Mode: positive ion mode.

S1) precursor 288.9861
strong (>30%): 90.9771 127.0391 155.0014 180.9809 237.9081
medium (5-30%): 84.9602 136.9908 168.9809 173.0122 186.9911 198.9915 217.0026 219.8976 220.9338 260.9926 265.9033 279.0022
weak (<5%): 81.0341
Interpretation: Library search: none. No confident formula. Precursor loses CO to 260.9926. Retention 72 s.

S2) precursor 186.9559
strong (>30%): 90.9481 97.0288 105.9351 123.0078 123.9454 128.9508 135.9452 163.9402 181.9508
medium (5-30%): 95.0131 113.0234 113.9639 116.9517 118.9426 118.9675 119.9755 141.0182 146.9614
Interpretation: Likely inorganic or metal-containing ion. Retention 67 s.

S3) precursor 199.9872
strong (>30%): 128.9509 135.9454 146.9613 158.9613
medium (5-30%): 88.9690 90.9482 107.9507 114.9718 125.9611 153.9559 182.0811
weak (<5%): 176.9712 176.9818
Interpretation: Likely inorganic or metal-containing ion. Retention 74 s.

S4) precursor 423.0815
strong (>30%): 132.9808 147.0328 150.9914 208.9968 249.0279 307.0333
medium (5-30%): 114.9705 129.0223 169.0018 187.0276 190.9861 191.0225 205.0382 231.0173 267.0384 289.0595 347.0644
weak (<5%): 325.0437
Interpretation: Likely calcium adduct ion: CaC14H23O12+. Retention 80 s.

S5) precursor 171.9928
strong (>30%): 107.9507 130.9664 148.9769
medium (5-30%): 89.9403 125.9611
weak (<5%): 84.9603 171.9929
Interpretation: Likely inorganic or metal-containing ion. Retention 62 s.

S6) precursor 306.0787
strong (>30%): 174.0386 [C4H9NNaO5+]
medium (5-30%): 144.0477 306.0792 [precursor]
Interpretation: Tentative composition C9H17NNaO9+. Another ion of the same compound would help confirm this. Retention 55 s.

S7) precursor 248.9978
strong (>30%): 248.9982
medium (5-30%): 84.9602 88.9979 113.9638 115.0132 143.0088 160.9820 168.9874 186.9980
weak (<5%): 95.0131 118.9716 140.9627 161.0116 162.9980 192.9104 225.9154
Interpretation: Likely inorganic or metal-containing ion. This scan alone may not settle the call. Retention 70 s.

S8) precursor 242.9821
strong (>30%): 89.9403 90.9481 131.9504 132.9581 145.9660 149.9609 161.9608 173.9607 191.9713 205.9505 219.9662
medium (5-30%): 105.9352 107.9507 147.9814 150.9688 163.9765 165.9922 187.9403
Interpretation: Likely inorganic or metal-containing ion. Retention 58 s.

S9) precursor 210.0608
strong (>30%): 129.0183 [C5H5O4+ (loss of CH7NO3)] 147.0287 [C5H7O5+ (loss of CH5NO2)] 157.0131 [C6H5O5+ (loss of 2 H2O + NH3)]
medium (5-30%): 111.0080 [C5H3O3+ (loss of CH9NO4)] 122.0682 123.0443 139.0025 150.0632 164.1068 165.0544 175.0236 [C6H7O6+ (loss of H2O + NH3)] 178.0580 196.0687
weak (<5%): 149.0596 192.0733
Interpretation: [M+NH4]+ of C6H8O7, probably Citric acid, O=C(O)CC(O)(CC(=O)O)C(=O)O. Likely class: Carboxylic acids and derivatives. Retention 55 s.
Structure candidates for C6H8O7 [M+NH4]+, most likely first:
Citric acid, O=C(O)CC(O)(CC(=O)O)C(=O)O: 0.78
other: 0.22

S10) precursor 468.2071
strong (>30%): 175.0389 [C10H7O3+] 193.0495 [C10H9O4+] 207.0651 [C11H11O4+] 225.0756 [C11H13O5+]
medium (5-30%): 119.0494 [C8H7O+] 147.0440 [C9H7O2+] 189.0545 [C11H9O3+]
weak (<5%): 165.0544 [C9H9O3+] 179.0699 [C10H11O3+]
Interpretation: Likely formula C19H30O12 ([M+NH4]+, ion C19H34NO12+). Retention 80 s.

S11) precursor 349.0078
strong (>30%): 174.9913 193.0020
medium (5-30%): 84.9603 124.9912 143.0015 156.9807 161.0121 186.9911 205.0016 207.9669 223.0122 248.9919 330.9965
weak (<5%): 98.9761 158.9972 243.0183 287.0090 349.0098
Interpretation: Likely metal adduct ion. Retention 54 s.

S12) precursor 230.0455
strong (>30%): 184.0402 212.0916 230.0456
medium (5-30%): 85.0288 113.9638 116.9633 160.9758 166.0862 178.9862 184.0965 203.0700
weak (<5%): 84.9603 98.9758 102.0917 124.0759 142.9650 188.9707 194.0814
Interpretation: Likely iron adduct ion: FeC6H14N4O2+. Retention 60 s.

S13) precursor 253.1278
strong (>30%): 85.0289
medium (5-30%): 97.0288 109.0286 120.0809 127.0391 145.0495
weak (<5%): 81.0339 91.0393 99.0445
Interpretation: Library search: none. Formula candidates: C10H21O7+, score 0.81. The first would be C10H20O7 as [M+H]+. Under C10H21O7+: assigned ions: 127.0391 C6H7O3+, 109.0286 C6H5O2+, 99.0445 C5H7O2+, 97.0288 C5H5O2+, 91.0393 C3H7O3+, 85.0289 C4H5O2+, 81.0339 C5H5O+. Retention 54 s.

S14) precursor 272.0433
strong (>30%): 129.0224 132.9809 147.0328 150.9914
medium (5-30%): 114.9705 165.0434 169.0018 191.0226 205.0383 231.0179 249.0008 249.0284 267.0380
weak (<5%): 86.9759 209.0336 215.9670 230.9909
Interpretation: Likely calcium adduct ion: CaC9H14NO6+. Retention 80 s.

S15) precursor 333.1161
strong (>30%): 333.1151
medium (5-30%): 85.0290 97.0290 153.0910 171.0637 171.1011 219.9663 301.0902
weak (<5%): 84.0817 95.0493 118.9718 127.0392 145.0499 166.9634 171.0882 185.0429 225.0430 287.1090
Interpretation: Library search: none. No confident formula. Precursor loses CH4O to 301.0902, C6H10O5 to 171.0637. Small ions: 171.0882 C6H11N4O2+, 145.0499 C6H9O4+, 127.0392 C6H7O3+, 97.0290 C5H5O2+, 95.0493 C6H7O+, 85.0290 C4H5O2+. Retention 62 s.

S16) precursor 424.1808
strong (>30%): 167.0702 [C9H11O3+] 177.0545 [C10H9O3+] 209.0807 [C11H13O4+] 227.0911 [C11H15O5+]
medium (5-30%): 85.0287 [C4H5O2+] 149.0595 [C9H9O2+]
weak (<5%): 121.0650 137.0602 [C8H9O2+] 191.0702 193.0863 195.0653
Interpretation: Tentatively COc1cc(C(O)C(CO)OC2OC(CO)C(O)C(O)C2O)cc(OC)c1O or a related isomer (C17H26O11, [M+NH4]+). Retention 62 s.
Structure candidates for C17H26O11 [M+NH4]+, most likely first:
COc1cc(C(O)C(O)CO)cc(OC)c1OC1OC(CO)C(O)C(O)C1O: 0.15
COc1cc(C(O)C(CO)OC2OC(CO)C(O)C(O)C2O)cc(OC)c1O: 0.13
COc1cc(C(OC2OC(CO)C(O)C(O)C2O)C(O)CO)cc(OC)c1O: 0.12
COc1cc(C(O)C(O)COC2OC(CO)C(O)C(O)C2O)cc(OC)c1O: 0.03
other: 0.57

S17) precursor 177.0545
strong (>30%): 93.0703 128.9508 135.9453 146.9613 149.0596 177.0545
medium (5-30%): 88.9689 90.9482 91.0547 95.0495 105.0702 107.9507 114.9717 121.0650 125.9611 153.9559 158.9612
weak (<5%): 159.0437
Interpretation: Tentative composition C10H9O3+. Some main peaks are unassigned, so the spectrum may be mixed. Retention 77 s.

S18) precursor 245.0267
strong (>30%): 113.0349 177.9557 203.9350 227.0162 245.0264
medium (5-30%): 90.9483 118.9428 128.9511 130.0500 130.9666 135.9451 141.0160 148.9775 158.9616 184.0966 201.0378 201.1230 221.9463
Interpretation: Tentative composition C7H10NaO8+. Another ion of the same compound would help confirm this. Some main peaks are unassigned, so the spectrum may be mixed. Retention 54 s.

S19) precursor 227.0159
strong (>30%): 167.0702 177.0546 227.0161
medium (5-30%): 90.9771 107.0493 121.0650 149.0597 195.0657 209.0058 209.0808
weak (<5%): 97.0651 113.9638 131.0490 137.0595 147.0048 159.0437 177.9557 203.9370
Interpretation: Tentative composition C7H8NaO7+. Some main peaks are unassigned, so the spectrum may be mixed. Retention 63 s.

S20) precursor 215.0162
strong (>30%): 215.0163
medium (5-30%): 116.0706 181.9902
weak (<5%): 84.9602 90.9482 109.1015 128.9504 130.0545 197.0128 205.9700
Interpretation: The ion is C6H8NaO7+. This scan alone may not settle the call. Retention 78 s.

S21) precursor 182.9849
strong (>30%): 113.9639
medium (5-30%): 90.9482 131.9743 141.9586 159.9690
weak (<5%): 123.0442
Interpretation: Likely inorganic or metal-containing ion. Retention 62 s.

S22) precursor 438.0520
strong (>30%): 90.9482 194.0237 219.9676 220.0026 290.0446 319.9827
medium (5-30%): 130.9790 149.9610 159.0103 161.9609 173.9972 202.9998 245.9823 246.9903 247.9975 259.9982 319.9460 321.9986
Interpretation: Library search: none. Formula candidates: C18H17ClN3O6S+, score 0.53. The first would be C18H16ClN3O6S as [M+H]+. Under C18H17ClN3O6S+: fragments: 259.9982 C7H6N3O6S+, 247.9975 C6H6N3O6S+, 245.9823 C6H4N3O6S+, 219.9676 C3H7ClNO6S+, 173.9972 C4H4N3O3S+. Retention 81 s.

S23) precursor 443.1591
strong (>30%): 122.0714 [C6H8N3+] 123.0792 [C6H9N3+•] 281.1064 443.1591 [precursor]
medium (5-30%): 81.0453 [C4H5N2+]
weak (<5%): 165.0769
Interpretation: Tentative composition C18H27N4O7S+. Retention 59 s.
Structure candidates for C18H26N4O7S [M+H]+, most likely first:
Cc1ncc(Cn2c(C)c(CCOC3OC(CO)C(O)C(O)C3O)sc2=O)c(N)n1 (in silico): 0.17
other: 0.83

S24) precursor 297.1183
strong (>30%): 89.0602 [C4H9O2+]
medium (5-30%): 85.0290 [C4H5O2+] 135.0652 [C5H11O4+] 232.9278
weak (<5%): 250.9382
Interpretation: Likely formula C11H20O9 ([M+H]+, ion C11H21O9+). Retention 61 s.

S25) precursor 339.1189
strong (>30%): 163.0865 [C9H11N2O+] 339.1184 [precursor]
medium (5-30%): 145.0761 [C9H9N2+]
weak (<5%): 85.0289 131.0704 141.0183 298.0891
Interpretation: Tentative composition C15H19N2O7+. This scan alone may not settle the call. Retention 53 s.

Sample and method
Species: Stachytarpheta cayennensis
Mass spectrometer: Q Exactive
Run details: material: plant; method: C18 reverse phase, positive mode, Q Exactive; latitude and longitude as deposited: 21.62 N, 158.02 W; extract: methanol-water (4:1)
Data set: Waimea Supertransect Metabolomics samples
